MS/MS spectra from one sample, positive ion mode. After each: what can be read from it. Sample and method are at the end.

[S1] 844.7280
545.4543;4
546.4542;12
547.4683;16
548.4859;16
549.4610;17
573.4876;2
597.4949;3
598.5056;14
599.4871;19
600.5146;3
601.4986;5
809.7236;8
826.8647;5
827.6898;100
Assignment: Composition C53H96NO6+; not identified further. What was isolated is the M+2 isotope of that ion. Observed at 1581 s.

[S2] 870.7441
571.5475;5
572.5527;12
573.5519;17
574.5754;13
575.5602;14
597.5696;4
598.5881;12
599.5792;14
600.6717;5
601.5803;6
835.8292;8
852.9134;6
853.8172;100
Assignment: Ion formula probably C55H98NO6+. What was isolated is the M+2 isotope of that ion. Observed at 1584 s.

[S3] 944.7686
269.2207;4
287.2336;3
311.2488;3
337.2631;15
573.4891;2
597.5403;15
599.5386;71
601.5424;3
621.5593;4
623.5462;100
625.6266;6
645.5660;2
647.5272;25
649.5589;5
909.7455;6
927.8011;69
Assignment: Ion formula probably C61H102NO6+. Confidence 0.87. Observed at 1590 s.
Peak formulas, by exact mass: 597.5403 C44H69+; 599.5386 C40H71O3+; 625.6266 C44H81O+

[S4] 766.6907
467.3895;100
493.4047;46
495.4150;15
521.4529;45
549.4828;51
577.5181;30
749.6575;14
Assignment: Composition C47H92NO6+; not identified further. Much of the strong signal is not assigned to this ion. Observed at 1595 s.

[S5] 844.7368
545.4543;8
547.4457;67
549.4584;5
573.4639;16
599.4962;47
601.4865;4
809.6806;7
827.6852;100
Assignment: Composition C53H98NO6+; not identified further. This scan alone may not settle the call. Much of the strong signal is not assigned to this ion. Observed at 1604 s.

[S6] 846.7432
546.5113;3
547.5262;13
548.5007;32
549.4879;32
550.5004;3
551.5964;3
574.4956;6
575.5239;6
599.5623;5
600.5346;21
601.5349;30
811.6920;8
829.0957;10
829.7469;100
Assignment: Composition C53H98NO6+; not identified further. What was isolated is the M+2 isotope of that ion. Observed at 1604 s.

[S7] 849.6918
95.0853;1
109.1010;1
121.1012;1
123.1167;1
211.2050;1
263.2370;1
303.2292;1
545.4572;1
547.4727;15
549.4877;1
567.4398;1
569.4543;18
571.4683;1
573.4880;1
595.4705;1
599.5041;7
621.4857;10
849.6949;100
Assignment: Ion formula probably C53H94NaO6+. Observed at 1606 s.
Peak formulas, by exact mass: 95.0853 C7H11+; 109.1010 C8H13+; 123.1167 C9H15+; 211.2050 C14H27O+; 263.2370 C18H31O+; 303.2292 C18H32NaO2+; 545.4572 C35H61O4+; 547.4727 C35H63O4+; 549.4877 C35H65O4+; 571.4683 C35H64NaO4+; 573.4880 C37H65O4+; 599.5041 C39H67O4+; 621.4857 C39H66NaO4+; 849.6949 C53H94NaO6+ (precursor)

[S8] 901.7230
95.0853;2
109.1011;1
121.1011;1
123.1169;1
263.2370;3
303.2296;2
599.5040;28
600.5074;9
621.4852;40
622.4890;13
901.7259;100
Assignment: Ion formula probably C57H98NaO6+. Observed at 1610 s.
Peak formulas, by exact mass: 95.0853 C7H11+; 263.2370 C18H31O+; 303.2296 C18H32NaO2+; 599.5040 C39H67O4+; 901.7259 C57H98NaO6+ (precursor)

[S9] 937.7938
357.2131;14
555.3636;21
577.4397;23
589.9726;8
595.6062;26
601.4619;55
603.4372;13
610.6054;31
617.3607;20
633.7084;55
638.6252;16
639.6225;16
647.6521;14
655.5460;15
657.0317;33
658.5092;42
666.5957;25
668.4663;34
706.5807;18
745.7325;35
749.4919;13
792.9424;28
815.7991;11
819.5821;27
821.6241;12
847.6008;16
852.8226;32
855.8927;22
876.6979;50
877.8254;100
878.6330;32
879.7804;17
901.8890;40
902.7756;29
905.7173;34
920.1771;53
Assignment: Ion formula probably C59H105N2O6+. Another ion of the same compound would help confirm this. Observed at 1610 s.

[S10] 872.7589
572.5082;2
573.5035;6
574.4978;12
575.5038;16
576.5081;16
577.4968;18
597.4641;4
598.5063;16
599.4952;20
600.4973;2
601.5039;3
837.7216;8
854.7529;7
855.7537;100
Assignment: Ion formula probably C55H100NO6+. What was isolated is the M+2 isotope of that ion. Observed at 1616 s.

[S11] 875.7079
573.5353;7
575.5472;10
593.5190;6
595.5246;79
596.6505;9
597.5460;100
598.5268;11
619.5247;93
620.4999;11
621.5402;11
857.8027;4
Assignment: Ion C55H96NaO6+, likely [M+Na]+ of C55H96O6; structure open. Likely class: Glycerolipids. This scan alone may not settle the call. Confidence 0.91. Observed at 1617 s.
Peak formulas, by exact mass: 595.5246 C35H72NaO5+; 597.5460 C37H73O5+; 619.5247 C37H72NaO5+; 621.5402 C37H74NaO5+

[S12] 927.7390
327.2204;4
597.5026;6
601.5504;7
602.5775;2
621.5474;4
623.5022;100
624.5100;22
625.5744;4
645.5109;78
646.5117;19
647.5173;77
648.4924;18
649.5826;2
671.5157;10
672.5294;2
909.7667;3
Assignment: Ion formula probably C59H100NaO6+. Observed at 1629 s.
Peak formulas, by exact mass: 601.5504 C38H74NaO3+; 621.5474 C39H73O5+; 625.5744 C39H77O5+; 645.5109 C40H69O6+

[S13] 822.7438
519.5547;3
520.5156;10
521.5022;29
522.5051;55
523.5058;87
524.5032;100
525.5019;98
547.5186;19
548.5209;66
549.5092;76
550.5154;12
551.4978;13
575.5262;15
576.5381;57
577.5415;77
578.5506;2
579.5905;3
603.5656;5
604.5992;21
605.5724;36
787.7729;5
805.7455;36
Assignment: Composition C51H98NO6+; not identified further. What was isolated is the M+2 isotope of that ion. Observed at 1632 s.

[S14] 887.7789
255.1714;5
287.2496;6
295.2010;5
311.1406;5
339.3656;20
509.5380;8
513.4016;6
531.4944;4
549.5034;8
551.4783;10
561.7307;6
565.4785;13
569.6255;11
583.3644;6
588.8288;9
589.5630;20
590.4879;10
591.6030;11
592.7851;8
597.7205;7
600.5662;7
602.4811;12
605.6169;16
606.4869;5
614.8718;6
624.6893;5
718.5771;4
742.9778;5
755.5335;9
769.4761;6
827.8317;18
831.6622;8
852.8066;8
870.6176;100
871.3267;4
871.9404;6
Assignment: Ion formula probably C55H103N2O6+. Another ion of the same compound would help confirm this. Observed at 1633 s.

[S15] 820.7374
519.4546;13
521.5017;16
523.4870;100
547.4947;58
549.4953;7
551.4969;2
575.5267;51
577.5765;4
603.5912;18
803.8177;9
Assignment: Ion formula probably C51H98NO6+. Observed at 1637 s.

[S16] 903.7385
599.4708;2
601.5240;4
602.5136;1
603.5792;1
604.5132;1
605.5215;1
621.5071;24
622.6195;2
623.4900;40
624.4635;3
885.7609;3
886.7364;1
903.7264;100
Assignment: Composition C57H100NaO6+; not identified further. This scan alone may not settle the call. Observed at 1637 s.

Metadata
Sample origin: Homo sapiens
MS platform: LTQ Velos ETD
Material: blood plasma
Clinical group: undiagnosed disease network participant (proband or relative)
Method: LC-MS/MS lipidomics positive mode
Dataset: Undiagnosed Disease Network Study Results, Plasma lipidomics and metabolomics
